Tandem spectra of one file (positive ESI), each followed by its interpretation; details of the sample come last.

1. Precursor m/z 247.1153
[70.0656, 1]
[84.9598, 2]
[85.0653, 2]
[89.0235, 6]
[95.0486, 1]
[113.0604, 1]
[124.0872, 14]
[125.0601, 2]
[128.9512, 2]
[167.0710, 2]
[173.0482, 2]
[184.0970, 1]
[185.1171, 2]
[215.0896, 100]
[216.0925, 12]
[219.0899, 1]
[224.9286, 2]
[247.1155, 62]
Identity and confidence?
Tentative composition C9H20NaO6+. Estimated probability 0.79. tR 0.7 min.
Peak formulas, by exact mass: m/z 247.1155 C9H20NaO6+ (precursor); m/z 215.0896 C8H16NaO5+ (CH4O lost); m/z 89.0235 C3H5O3+

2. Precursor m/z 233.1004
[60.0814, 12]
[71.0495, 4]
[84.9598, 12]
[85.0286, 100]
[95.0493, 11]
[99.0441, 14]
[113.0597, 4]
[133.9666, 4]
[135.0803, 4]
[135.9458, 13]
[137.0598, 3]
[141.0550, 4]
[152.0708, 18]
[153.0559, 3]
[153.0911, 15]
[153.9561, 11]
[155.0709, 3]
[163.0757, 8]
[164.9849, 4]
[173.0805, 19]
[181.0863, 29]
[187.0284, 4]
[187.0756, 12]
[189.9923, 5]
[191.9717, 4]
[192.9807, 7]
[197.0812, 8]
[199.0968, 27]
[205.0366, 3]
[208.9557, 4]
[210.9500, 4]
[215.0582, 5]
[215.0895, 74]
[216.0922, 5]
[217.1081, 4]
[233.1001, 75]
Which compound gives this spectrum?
Likely formula C8H18O6 ([M+Na]+, ion C8H18NaO6+). This scan alone may not settle the call. Estimated probability 0.92. tR 0.7 min.
Peak formulas, by exact mass: m/z 233.1001 C8H18NaO6+ (precursor); m/z 215.0895 C8H16NaO5+ (H2O lost); m/z 173.0805 C8H13O4+ (H5NaO2 lost); m/z 113.0597 C6H9O2+; m/z 99.0441 C5H7O2+; m/z 95.0493 C6H7O+; m/z 85.0286 C4H5O2+; m/z 71.0495 C4H7O+

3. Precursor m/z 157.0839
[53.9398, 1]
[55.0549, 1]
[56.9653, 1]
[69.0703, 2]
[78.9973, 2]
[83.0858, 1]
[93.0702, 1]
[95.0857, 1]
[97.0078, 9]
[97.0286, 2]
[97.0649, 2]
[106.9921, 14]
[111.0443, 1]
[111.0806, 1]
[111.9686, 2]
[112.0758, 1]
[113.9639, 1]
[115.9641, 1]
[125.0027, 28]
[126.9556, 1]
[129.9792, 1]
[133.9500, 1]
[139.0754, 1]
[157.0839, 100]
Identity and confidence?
Tentative composition C6H14NaO3+. tR 0.7 min.

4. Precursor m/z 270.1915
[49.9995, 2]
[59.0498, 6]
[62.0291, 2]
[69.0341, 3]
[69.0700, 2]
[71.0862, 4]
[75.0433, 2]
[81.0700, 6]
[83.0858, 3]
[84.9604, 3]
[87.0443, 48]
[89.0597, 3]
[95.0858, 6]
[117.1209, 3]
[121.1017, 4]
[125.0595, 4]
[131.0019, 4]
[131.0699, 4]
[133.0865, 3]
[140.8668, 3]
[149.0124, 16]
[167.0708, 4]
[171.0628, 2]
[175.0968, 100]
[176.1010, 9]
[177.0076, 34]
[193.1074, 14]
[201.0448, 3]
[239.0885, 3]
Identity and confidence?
Tentative composition C11H28NO6+. Estimated probability 0.56. tR 0.7 min.
Peak formulas, by exact mass: m/z 193.1074 C8H17O5+ (C3H11NO lost); m/z 175.0968 C8H15O4+ (C3H13NO2 lost); m/z 125.0595 C7H9O2+; m/z 95.0858 C7H11+; m/z 87.0443 C4H7O2+; m/z 81.0700 C6H9+; m/z 59.0498 C3H7O+

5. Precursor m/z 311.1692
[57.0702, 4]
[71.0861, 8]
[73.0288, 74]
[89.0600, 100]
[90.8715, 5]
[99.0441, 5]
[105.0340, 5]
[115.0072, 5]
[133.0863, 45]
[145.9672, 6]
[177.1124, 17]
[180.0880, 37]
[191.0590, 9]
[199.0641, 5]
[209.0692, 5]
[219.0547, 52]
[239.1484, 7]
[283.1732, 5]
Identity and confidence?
[M+H]+ of C13H26O8; best candidate, uncertain: O=COCCOCCOCCOCCOCCOCCO. Estimated probability 0.70. tR 0.7 min.
Peak formulas, by exact mass: m/z 239.1484 C10H23O6+ (C3H4O2 lost); m/z 177.1124 C8H17O4+; m/z 133.0863 C6H13O3+; m/z 105.0340 C7H5O+; m/z 99.0441 C5H7O2+; m/z 89.0600 C4H9O2+; m/z 73.0288 C3H5O2+; m/z 71.0861 C5H11+; m/z 57.0702 C4H9+
Candidates for C13H26O8 [M+H]+, with the chance of each: O=COCCOCCOCCOCCOCCOCCO: 0.70; not listed: 0.30

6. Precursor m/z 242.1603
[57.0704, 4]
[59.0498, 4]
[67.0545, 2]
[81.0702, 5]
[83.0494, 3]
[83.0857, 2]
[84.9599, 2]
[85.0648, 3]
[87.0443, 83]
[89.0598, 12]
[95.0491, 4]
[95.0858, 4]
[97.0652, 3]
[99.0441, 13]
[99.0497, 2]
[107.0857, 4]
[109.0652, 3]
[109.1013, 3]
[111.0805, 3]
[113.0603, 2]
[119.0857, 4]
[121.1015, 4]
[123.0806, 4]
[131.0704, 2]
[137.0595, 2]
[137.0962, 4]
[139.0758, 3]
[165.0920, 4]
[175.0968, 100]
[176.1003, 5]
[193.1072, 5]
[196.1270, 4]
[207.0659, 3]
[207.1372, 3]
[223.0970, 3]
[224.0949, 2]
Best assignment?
Likely formula C9H20O6 ([M+NH4]+, ion C9H24NO6+). Estimated probability 0.77. tR 0.7 min.
Peak formulas, by exact mass: m/z 193.1072 C8H17O5+ (CH7NO lost); m/z 175.0968 C8H15O4+ (CH9NO2 lost); m/z 107.0857 C8H11+; m/z 99.0441 C5H7O2+; m/z 89.0598 C4H9O2+; m/z 87.0443 C4H7O2+; m/z 81.0702 C6H9+; m/z 59.0498 C3H7O+

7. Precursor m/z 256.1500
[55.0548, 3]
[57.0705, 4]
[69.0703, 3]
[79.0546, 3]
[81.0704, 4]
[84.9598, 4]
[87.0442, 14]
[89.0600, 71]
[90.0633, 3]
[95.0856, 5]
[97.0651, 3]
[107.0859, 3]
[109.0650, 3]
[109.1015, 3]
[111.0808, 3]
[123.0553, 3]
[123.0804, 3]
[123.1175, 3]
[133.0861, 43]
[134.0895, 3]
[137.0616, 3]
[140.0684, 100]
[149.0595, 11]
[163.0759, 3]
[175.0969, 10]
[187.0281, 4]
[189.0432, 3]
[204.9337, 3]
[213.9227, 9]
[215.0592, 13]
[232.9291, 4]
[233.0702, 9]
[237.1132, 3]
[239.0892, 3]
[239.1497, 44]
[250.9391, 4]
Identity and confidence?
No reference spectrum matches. No confident formula. Small ions: 89.0600 C4H9O2+. Possible markers: 89.0600 (polyethylene glycol unit). tR 0.7 min.

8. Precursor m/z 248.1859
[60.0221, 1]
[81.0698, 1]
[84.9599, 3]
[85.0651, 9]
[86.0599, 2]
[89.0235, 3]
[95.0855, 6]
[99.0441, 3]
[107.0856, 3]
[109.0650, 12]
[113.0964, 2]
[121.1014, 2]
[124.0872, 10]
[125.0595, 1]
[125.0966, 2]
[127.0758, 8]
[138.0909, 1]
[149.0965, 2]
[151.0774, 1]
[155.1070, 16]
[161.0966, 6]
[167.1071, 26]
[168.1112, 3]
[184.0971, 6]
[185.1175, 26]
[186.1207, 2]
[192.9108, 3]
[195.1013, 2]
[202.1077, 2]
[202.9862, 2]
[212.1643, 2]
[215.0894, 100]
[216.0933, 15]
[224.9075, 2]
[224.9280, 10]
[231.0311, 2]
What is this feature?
Likely formula C12H22O4 ([M+NH4]+, ion C12H26NO4+). tR 0.7 min.

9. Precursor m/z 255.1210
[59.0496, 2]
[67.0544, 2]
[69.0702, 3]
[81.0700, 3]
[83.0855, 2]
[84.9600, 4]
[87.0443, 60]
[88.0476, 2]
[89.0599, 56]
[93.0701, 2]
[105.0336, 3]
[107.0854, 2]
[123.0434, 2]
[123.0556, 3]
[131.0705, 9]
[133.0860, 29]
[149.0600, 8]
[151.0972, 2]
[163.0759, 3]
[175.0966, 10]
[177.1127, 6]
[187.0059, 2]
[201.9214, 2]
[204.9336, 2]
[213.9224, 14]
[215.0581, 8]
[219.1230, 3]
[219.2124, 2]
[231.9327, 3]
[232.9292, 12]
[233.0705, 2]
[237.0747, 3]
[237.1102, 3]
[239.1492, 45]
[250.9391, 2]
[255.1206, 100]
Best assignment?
Tentative composition C11H20NaO5+. This scan alone may not settle the call. Estimated probability 0.72. tR 0.8 min.
Peak formulas, by exact mass: m/z 255.1206 C11H20NaO5+ (precursor); m/z 237.1102 C11H18NaO4+ (H2O lost); m/z 219.1230 C10H19O5+ (CHNa lost); m/z 177.1127 C8H17O4+ (C3H3NaO lost); m/z 175.0966 C8H15O4+ (C3H5NaO lost); m/z 163.0759 C10H11O2+ (CH9NaO3 lost); m/z 149.0600 C9H9O2+; m/z 133.0860 C6H13O3+; m/z 131.0705 C6H11O3+; m/z 105.0336 C7H5O+; m/z 89.0599 C4H9O2+; m/z 87.0443 C4H7O2+; m/z 81.0700 C6H9+; m/z 69.0702 C5H9+

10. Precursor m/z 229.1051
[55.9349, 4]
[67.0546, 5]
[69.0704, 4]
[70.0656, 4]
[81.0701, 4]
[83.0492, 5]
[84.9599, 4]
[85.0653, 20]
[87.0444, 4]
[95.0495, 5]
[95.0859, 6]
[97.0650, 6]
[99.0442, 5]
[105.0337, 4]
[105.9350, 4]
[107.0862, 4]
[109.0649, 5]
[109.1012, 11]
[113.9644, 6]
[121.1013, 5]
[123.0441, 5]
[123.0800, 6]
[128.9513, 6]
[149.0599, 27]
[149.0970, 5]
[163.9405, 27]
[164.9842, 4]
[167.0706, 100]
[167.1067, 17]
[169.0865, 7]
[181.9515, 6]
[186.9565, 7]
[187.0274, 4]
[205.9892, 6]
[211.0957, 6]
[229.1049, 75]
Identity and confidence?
Composition C9H18NaO5+; not identified further. This scan alone may not settle the call. tR 0.8 min.

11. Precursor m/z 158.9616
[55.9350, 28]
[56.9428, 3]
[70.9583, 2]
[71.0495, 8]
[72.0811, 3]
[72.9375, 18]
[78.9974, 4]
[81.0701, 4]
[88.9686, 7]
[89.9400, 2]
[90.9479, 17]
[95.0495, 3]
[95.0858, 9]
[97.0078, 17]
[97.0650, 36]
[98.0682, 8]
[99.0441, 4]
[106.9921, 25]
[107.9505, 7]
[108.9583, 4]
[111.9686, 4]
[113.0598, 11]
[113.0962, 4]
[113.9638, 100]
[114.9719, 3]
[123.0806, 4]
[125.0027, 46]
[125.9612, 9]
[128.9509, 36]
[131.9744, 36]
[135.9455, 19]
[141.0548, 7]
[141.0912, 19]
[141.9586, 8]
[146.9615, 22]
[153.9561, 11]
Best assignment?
Reads as inorganic or metal-containing ion. Estimated probability 0.80. tR 0.8 min.

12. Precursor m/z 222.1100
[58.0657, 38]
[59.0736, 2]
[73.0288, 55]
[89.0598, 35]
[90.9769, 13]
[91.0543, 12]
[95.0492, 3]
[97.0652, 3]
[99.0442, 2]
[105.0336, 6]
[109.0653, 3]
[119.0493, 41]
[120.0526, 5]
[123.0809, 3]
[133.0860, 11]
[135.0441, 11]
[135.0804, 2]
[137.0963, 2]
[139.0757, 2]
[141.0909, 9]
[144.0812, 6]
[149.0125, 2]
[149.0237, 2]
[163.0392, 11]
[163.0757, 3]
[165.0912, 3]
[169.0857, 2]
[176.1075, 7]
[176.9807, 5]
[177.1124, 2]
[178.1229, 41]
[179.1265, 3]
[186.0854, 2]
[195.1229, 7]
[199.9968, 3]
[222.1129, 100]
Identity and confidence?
Likely formula C12H15NO3 ([M+H]+, ion C12H16NO3+). Estimated probability 0.86. tR 0.8 min.
Peak formulas, by exact mass: m/z 222.1129 C12H16NO3+ (precursor); m/z 178.1229 C11H16NO+ (CO2 lost); m/z 176.1075 C11H14NO+ (CH2O2 lost); m/z 169.0857 C9H13O3+ (C3H3N lost); m/z 165.0912 C10H13O2+ (C2H3NO lost); m/z 163.0757 C10H11O2+ (C2H5NO lost); m/z 163.0392 C9H7O3+ (C3H9N lost); m/z 149.0237 C8H5O3+ (C4H11N lost); m/z 144.0812 C10H10N+ (C2H6O3 lost); m/z 141.0909 C8H13O2+ (C4H3NO lost); m/z 139.0757 C8H11O2+ (C4H5NO lost); m/z 137.0963 C9H13O+ (C3H3NO2 lost); m/z 135.0804 C9H11O+ (C3H5NO2 lost); m/z 135.0441 C8H7O2+ (C4H9NO lost); m/z 123.0809 C8H11O+ (C4H5NO2 lost); m/z 119.0493 C8H7O+; m/z 109.0653 C7H9O+; m/z 105.0336 C7H5O+; m/z 99.0442 C5H7O2+; m/z 97.0652 C6H9O+; m/z 95.0492 C6H7O+; m/z 91.0543 C7H7+; m/z 73.0288 C3H5O2+; m/z 58.0657 C3H8N+

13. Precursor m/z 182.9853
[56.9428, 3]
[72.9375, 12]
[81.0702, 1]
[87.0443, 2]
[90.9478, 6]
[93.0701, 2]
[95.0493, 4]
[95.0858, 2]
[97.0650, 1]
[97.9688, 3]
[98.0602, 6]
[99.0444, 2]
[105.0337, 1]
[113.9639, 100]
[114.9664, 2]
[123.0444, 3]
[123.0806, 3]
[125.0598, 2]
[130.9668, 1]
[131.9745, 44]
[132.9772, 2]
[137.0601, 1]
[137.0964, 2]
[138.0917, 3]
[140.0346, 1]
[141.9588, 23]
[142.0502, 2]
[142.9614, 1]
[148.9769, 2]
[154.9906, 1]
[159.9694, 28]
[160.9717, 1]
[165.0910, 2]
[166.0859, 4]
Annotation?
Reads as inorganic or metal-containing ion. Estimated probability 0.80. tR 0.8 min.

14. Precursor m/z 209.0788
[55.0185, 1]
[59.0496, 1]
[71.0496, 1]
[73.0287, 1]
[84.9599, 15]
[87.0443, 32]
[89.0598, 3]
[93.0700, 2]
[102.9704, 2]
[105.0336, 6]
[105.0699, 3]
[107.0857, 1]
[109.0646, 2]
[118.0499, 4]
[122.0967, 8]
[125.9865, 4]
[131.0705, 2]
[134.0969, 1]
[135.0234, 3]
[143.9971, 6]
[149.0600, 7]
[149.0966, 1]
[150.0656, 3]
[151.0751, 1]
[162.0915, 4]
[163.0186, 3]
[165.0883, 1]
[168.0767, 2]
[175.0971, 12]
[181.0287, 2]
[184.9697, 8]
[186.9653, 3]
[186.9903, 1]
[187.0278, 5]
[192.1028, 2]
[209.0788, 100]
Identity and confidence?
Tentative composition C9H14NaO4+. tR 0.8 min.

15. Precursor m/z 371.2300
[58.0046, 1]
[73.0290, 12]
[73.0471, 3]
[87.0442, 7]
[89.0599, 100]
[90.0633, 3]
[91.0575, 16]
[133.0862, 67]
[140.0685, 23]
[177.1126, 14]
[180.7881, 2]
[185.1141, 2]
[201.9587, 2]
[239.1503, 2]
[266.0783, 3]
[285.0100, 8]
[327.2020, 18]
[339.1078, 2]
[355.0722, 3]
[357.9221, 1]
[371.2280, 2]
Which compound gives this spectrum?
[M+H]+ of C16H34O9; best candidate, uncertain: Octaethylene glycol, OCCOCCOCCOCCOCCOCCOCCOCCO. Likely class: Organooxygen compounds. Estimated probability 0.51. tR 0.8 min.
Peak formulas, by exact mass: m/z 371.2280 C16H35O9+ (precursor); m/z 327.2020 C14H31O8+ (C2H4O lost); m/z 177.1126 C8H17O4+; m/z 133.0862 C6H13O3+; m/z 89.0599 C4H9O2+; m/z 87.0442 C4H7O2+; m/z 73.0290 C3H5O2+
Candidates for C16H34O9 [M+H]+, with the chance of each: Octaethylene glycol, OCCOCCOCCOCCOCCOCCOCCOCCO: 0.51; not listed: 0.49

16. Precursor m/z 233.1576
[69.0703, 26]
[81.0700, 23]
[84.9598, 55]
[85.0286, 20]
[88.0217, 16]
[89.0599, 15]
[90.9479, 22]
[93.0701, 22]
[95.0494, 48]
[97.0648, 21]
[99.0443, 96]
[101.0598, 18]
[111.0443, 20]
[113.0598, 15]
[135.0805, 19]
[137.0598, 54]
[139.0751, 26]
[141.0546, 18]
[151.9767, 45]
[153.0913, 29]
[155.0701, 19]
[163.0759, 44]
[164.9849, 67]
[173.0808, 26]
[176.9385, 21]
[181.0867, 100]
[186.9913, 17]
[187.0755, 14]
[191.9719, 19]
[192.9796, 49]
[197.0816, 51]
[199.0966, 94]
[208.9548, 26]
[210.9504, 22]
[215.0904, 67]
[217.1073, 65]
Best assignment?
Tentative composition C11H22NO4+. What was isolated is the M+1 isotope of that ion. tR 0.8 min.

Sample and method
Organism or sample type: Homo sapiens
Instrument: Q Exactive
Material: feces
Extract: ethanol-water (9:1)
Time: day 3
Method: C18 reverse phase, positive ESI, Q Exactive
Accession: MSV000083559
